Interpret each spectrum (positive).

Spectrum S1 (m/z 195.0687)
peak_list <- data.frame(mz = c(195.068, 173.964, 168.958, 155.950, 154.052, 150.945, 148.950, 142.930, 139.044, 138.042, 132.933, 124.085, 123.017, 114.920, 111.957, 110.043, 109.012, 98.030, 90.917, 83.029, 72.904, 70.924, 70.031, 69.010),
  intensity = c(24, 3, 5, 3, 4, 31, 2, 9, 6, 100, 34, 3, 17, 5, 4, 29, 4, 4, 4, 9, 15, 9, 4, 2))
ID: Reads as inorganic or metal-containing ion. A better scan would help confirm this. Retention time: 584 s.

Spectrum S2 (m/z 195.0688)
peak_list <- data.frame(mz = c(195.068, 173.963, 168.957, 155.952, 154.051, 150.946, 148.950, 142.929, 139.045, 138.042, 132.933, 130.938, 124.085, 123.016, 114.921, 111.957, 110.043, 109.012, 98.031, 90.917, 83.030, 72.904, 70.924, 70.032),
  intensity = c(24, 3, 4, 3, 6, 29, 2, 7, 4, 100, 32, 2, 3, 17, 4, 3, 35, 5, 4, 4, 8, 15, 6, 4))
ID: Reads as inorganic or metal-containing ion. A better scan would help confirm this. Retention time: 586 s.

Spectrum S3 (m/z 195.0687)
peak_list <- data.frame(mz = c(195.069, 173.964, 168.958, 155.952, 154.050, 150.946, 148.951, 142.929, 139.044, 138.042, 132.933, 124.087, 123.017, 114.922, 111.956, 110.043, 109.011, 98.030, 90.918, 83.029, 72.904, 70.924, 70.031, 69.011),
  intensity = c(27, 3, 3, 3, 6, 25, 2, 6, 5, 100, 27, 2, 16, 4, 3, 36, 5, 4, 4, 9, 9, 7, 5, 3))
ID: Reads as inorganic or metal-containing ion. A better scan would help confirm this. Retention time: 587 s.

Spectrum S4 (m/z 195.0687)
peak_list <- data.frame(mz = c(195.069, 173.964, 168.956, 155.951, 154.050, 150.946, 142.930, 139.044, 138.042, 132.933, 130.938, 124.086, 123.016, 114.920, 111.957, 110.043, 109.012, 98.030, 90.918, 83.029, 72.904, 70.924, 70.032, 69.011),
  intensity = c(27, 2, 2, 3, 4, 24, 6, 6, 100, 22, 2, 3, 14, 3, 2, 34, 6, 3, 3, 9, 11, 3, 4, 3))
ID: Reads as inorganic or metal-containing ion. A better scan would help confirm this. Retention time: 589 s.

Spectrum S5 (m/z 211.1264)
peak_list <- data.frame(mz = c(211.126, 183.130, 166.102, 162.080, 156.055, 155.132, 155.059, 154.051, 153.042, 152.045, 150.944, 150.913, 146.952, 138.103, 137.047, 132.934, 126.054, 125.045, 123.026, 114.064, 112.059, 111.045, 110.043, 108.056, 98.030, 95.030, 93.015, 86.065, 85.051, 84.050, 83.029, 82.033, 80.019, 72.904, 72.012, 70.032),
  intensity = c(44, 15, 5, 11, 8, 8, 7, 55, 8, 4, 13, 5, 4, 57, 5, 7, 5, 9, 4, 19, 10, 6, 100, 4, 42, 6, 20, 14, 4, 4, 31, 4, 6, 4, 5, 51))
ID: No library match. No confident formula. Retention time: 592 s.

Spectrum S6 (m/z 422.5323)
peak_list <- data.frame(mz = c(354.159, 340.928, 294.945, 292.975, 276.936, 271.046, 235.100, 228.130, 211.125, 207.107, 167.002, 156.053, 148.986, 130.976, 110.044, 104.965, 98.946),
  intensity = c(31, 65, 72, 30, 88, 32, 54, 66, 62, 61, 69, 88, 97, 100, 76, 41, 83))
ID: Reads as inorganic or metal-containing ion. A better scan would help confirm this. Retention time: 599 s.

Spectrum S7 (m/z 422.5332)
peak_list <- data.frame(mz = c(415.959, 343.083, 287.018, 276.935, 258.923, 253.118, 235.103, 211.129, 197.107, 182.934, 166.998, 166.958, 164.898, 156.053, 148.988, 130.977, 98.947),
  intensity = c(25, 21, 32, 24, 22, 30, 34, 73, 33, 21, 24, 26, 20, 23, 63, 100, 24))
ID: Reads as inorganic or metal-containing ion. A better scan would help confirm this. Retention time: 601 s.

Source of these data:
Sample origin: Paenibacillus
Acquired on: impact HD
Study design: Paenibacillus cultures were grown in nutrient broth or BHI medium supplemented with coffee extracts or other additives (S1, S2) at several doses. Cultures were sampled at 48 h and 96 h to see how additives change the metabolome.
Time: 48 h
Material: bacterial culture extract
Medium: Nutrient Broth
Project: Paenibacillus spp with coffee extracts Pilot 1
